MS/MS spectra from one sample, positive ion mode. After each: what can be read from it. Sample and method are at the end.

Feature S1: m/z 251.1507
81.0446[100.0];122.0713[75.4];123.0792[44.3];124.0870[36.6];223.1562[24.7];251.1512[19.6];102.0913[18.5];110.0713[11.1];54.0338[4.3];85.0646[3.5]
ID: Neutral losses: CO to 223.1562. Likely formula C12H18N4O2 ([M+H]+, ion C12H19N4O2+). RT 1.8 min.
Chance of each structure for C12H18N4O2 [M+H]+: CC(=CCCO)N(C=O)Cc1cnc(C)nc1N (19%) | CCC(=O)C(C)N(C=O)Cc1cnc(C)nc1N (in silico) (9%) | other (72%)

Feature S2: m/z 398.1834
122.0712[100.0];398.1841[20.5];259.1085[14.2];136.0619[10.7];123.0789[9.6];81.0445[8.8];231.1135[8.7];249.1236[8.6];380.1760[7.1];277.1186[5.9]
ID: Low-mass fragments fit 136.0619 C5H6N5+, 122.0712 C6H8N3+, 81.0445 C4H5N2+. Ranked ion formulas (unconfirmed): C20H24N5O4+ (score 0.62, explains 83%). If right, neutral C20H23N5O4, [M+H]+. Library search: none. RT 1.8 min.

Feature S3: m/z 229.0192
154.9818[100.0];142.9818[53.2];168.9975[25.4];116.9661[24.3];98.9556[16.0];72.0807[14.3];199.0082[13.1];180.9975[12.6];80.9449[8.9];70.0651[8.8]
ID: Neutral losses: CH2O to 199.0082, C2H4O2 to 168.9975. No confident formula. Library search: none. RT 1.8 min.

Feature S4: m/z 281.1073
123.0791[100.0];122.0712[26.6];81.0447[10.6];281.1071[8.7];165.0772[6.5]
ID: [M+H]+ of C12H16N4O2S; best candidate, uncertain: Cc1ncc(Cn2c(C)c(CCO)sc2=O)c(N)n1. RT 1.8 min.
Chance of each structure for C12H16N4O2S [M+H]+: Cc1ncc(Cn2c(C)c(CCO)sc2=O)c(N)n1 (66%) | other (34%)

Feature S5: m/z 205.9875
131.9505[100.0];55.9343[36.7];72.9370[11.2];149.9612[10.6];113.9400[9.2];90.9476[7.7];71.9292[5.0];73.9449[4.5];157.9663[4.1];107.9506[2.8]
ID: Likely inorganic or metal-containing ion. RT 1.9 min.

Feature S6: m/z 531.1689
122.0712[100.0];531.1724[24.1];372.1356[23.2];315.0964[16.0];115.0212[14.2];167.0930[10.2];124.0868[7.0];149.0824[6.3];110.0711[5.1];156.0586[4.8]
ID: Low-mass fragments fit 124.0868 C6H10N3+, 122.0712 C6H8N3+, 110.0711 C5H8N3+. No confident formula. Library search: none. RT 1.9 min.

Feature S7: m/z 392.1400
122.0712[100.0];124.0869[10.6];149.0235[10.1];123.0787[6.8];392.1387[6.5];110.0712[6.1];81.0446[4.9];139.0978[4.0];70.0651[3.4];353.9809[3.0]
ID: Low-mass fragments fit 124.0869 C6H10N3+, 122.0712 C6H8N3+, 110.0712 C5H8N3+. Ranked ion formulas (unconfirmed): C17H22N5O4S+ (score 0.24, explains 95%). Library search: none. RT 1.9 min.

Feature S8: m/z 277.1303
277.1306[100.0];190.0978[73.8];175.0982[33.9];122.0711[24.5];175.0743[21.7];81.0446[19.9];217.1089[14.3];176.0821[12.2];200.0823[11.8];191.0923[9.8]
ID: Neutral losses: C2H4O2 to 217.1089. Low-mass fragments fit 122.0711 C6H8N3+, 81.0446 C4H5N2+. Ranked ion formulas (unconfirmed): C13H17N4O3+ (score 0.74, explains 97%). If right, neutral C13H16N4O3, [M+H]+. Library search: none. RT 1.9 min.

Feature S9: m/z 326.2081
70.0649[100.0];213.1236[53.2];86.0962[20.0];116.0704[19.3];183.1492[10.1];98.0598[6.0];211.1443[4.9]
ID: [M+H]+ of C16H27N3O4; a weak lead is Ile-Pro-Pro, CCC(C)C(N)C(=O)N1CCCC1C(=O)N1CCCC1C(=O)O or something close to it. Class: Polypeptides. RT 2.0 min.
Chance of each structure for C16H27N3O4 [M+H]+: Ile-Pro-Pro, CCC(C)C(N)C(=O)N1CCCC1C(=O)N1CCCC1C(=O)O (57%) | Leu-Pro-Pro, CC(C)CC(N)C(=O)N1CCCC1C(=O)N1CCCC1C(=O)O (13%) | other (30%)

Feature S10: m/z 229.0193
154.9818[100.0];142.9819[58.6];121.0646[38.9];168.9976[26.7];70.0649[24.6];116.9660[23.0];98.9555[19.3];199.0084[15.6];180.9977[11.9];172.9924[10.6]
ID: Neutral losses: CH2O to 199.0084, C2H4O2 to 168.9976. No confident formula. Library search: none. RT 2.0 min.

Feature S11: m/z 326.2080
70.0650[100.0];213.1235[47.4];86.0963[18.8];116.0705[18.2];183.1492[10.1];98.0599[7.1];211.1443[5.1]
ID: [M+H]+ of C16H27N3O4; a weak lead is Ile-Pro-Pro, CCC(C)C(N)C(=O)N1CCCC1C(=O)N1CCCC1C(=O)O or something close to it. RT 2.0 min.
Chance of each structure for C16H27N3O4 [M+H]+: Ile-Pro-Pro, CCC(C)C(N)C(=O)N1CCCC1C(=O)N1CCCC1C(=O)O (57%) | Leu-Pro-Pro, CC(C)CC(N)C(=O)N1CCCC1C(=O)N1CCCC1C(=O)O (13%) | other (30%)

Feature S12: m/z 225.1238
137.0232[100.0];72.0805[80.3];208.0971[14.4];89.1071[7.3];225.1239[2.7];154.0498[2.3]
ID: Neutral losses: NH3 to 208.0971. [M+H]+ of C11H16N2O3; a weak lead is N-(4-aminobutyl)-2,5-dihydroxybenzamide, NCCCCNC(=O)c1cc(O)ccc1O or something close to it. Class: Benzene and substituted derivatives. RT 2.1 min.
Chance of each structure for C11H16N2O3 [M+H]+: N-(4-aminobutyl)-2,5-dihydroxybenzamide, NCCCCNC(=O)c1cc(O)ccc1O (46%) | Aminochelin, NCCCCNC(=O)c1cccc(O)c1O (10%) | N-(1-aminobutyl)-2,3-dihydroxybenzamide, CCCC(N)NC(=O)c1cccc(O)c1O (7%) | other (37%)

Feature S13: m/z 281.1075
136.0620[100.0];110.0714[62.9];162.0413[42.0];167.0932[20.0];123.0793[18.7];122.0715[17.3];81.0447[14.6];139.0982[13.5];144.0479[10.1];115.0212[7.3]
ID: Likely formula C12H16N4O2S ([M+H]+, ion C12H17N4O2S+). Class: Diazines. This scan alone may not settle the call. RT 2.1 min.
Chance of each structure for C12H16N4O2S [M+H]+: Cc1ncc(Cn2c(C)c(CCO)sc2=O)c(N)n1 (29%) | other (71%)

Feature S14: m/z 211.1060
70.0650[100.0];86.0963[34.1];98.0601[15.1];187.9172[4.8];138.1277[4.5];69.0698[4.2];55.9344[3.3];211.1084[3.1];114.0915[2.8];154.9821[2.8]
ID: Likely formula C10H14N2O3 ([M+H]+, ion C10H15N2O3+). RT 2.1 min.

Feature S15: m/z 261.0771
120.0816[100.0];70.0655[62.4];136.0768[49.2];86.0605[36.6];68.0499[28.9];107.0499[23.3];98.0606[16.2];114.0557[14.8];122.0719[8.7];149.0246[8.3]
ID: Low-mass fragments fit 86.0605 C4H8NO+, 70.0655 C4H8N+, 68.0499 C4H6N+. Often a marker: 70.0655 (proline immonium); isomers are possible. No confident formula. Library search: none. RT 2.1 min.

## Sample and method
Organism: Burkholderia
MS platform: Orbitrap ID-X
Medium: M9
Method: Orbitrap ID-X LC-MS/MS
Extract: butanol
Project: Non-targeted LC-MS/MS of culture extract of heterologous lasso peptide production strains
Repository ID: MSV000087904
